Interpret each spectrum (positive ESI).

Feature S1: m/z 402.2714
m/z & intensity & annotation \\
87.044 & 1.000 & C4H7O2+ \\
89.060 & 0.355 & C4H9O2+ \\
103.039 & 0.056 & C4H7O3+ \\
113.060 & 0.049 & C6H9O2+ \\
117.942 & 0.049 &  \\
129.055 & 0.072 & C6H9O3+ \\
131.071 & 0.364 & C6H11O3+ \\
133.086 & 0.302 & C6H13O3+ \\
147.066 & 0.093 & C6H11O4+ \\
173.081 & 0.053 & C8H13O4+ \\
175.097 & 0.100 & C8H15O4+ \\
177.113 & 0.048 & C8H17O4+ \\
201.112 & 0.069 & C10H17O4+ \\
219.123 & 0.350 & C10H19O5+ (C7H21NO4 lost) \\
233.279 & 0.054 &  \\
283.176 & 0.209 & C12H27O7+ (C5H13NO2 lost) \\
307.175 & 0.202 & C14H27O7+ (C3H13NO2 lost) \\
402.269 & 0.270 & precursor \\
Annotation: Ion C17H40NO9+, likely [M+NH4]+ of C17H36O9; structure open. Likely class: Organooxygen compounds. Estimated probability 0.80. Retention time: 116 s.
Chance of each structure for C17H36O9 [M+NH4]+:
COCCOCCOCCOCCOCCOCCOCCOCCO (28%)
something else (72%)

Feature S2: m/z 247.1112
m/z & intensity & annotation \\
82.065 & 0.048 & C5H8N+ (C5H11NO3S lost) \\
84.045 & 0.029 &  \\
101.006 & 0.048 & C4H5OS+ (C6H14N2O2 lost) \\
104.053 & 0.405 & C4H10NS+ (C6H9NO3 lost) \\
110.024 & 0.074 & C5H4NO2+ (C5H15NOS lost) \\
110.060 & 0.093 & C6H8NO+ (C4H11NO2S lost) \\
124.087 & 0.170 &  \\
127.087 & 0.038 &  \\
138.055 & 0.104 & C7H8NO2+ (C3H11NOS lost) \\
139.087 & 0.034 &  \\
156.048 & 0.065 & C7H10NOS+ (C3H9NO2 lost) \\
159.059 & 0.266 & C6H11N2OS+ (C4H8O2 lost) \\
167.081 & 0.051 & C8H11N2O2+ (C2H8OS lost) \\
184.043 & 0.158 & C8H10NO2S+ (C2H9NO lost) \\
187.090 & 0.144 & C8H15N2OS+ (C2H4O2 lost) \\
189.069 & 0.031 &  \\
215.085 & 1.000 & C9H15N2O2S+ (CH4O lost) \\
247.111 & 0.497 & precursor \\
Annotation: Ion formula probably C10H19N2O3S+. Estimated probability 0.60. Retention time: 120 s.

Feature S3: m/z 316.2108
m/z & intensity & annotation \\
102.091 & 1.000 & C5H12NO+ \\
123.117 & 0.212 & C9H15+ (C7H15NO5 lost) \\
130.065 & 0.041 & C9H8N+ (C7H22O5 lost) \\
219.130 & 0.032 &  \\
264.786 & 0.032 &  \\
316.211 & 0.674 & precursor \\
Annotation: Ion formula probably C16H30NO5+. A better scan would help confirm this. Estimated probability 0.68. Retention time: 109 s.

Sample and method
Source: Amycolatopsis
Mass spectrometer: Q-Exactive
Study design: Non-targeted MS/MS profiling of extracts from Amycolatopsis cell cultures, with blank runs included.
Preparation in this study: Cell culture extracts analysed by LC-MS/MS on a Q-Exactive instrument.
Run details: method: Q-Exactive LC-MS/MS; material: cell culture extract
Project: Amycolatopsis Extracts
